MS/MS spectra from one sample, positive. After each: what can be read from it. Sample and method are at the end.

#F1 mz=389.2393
389.2402 202 C17H33N4O6+ precursor
387.2711 55
261.1451 101 C14H19N3O2+•
242.1862 132
240.1351 50
225.1612 65
224.1752 140 C12H22N3O+
214.1908 162 C11H24N3O+
198.1658 49
197.1642 576 C11H21N2O+
185.1649 41 C10H21N2O+
175.1189 63 C6H15N4O2+
152.1436 85 C10H18N+
148.0597 65 C5H10NO4+
130.1047 84
129.1016 999 C6H13N2O+
Assignment: Tentatively Lys-Ile-Glu, CCC(C)C(NC(=O)C(N)CCCCN)C(=O)NC(CCC(=O)O)C(=O)O or a related isomer (C17H32N4O6, [M+H]+). Estimated probability 0.51. tR 1.1 min.
Chance of each structure for C17H32N4O6 [M+H]+: Lys-Leu-Glu, CC(C)CC(NC(=O)C(N)CCCCN)C(=O)NC(CCC(=O)O)C(=O)O, p=0.08 | Lys-Ile-Glu, CCC(C)C(NC(=O)C(N)CCCCN)C(=O)NC(CCC(=O)O)C(=O)O, p=0.06 | not listed, p=0.86

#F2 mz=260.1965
260.1965 555 C12H26N3O3+ precursor
244.1697 250
243.1689 652 C12H23N2O3+
226.1416 378
216.1221 526
214.1958 130
199.1072 216
198.1078 174
197.1640 315 C11H21N2O+
185.0548 129
184.0723 241
181.0975 139
181.0597 331
161.0647 128
158.0868 122
147.1118 591 C6H15N2O2+
147.0754 580 C5H11N2O3+
139.0518 171
136.0384 135 C7H6NO2+
131.0504 160
130.0867 351
130.0484 999 C5H8NO3+
129.1022 773 C6H13N2O+
124.9993 261
118.0864 202 C5H12NO2+
112.0751 214 C6H10NO+
110.0704 190 C5H8N3+
104.1068 159 C5H14NO+
Assignment: Likely formula C12H25N3O3 ([M+H]+, ion C12H26N3O3+). Estimated probability 0.74. tR 1.2 min.

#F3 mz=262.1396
204.0871 67
199.1079 96
197.1648 59
185.0935 44
185.0535 99
181.0996 47
171.0757 102 C7H11N2O3+
158.0775 49
157.0614 44
152.1431 53
148.0600 106 C5H10NO4+
144.1012 53 C7H14NO2+
136.0369 105
134.0460 57
130.1047 117
130.0537 75
129.1016 999 C6H13N2O+
128.0710 65 C6H10NO2+
125.0700 104 C6H9N2O+
118.0853 475 C5H12NO2+
116.0692 151 C5H10NO2+
110.0716 115 C5H8N3+
Assignment: Tentative composition C10H20N3O5+. Another ion of the same compound would help confirm this. Estimated probability 0.87. tR 1.2 min.

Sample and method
Organism or sample type: Cutibacterium acnes
Instrument: maXis
Preparation in this study: Supernatant freeze-dried, extracted with methanol-water (4:1); UPLC C18 Kinetex 1.7 um 50x2.1 mm, maXis Q-TOF, ESI positive.
Sample: treatment: monoculture; strain: KPA171202; time: day 8; medium: BHI broth, anaerobic; extract: methanol-water (4:1); material: culture supernatant
Dataset: C.acnes and S.aureus BHI coculture
Keywords: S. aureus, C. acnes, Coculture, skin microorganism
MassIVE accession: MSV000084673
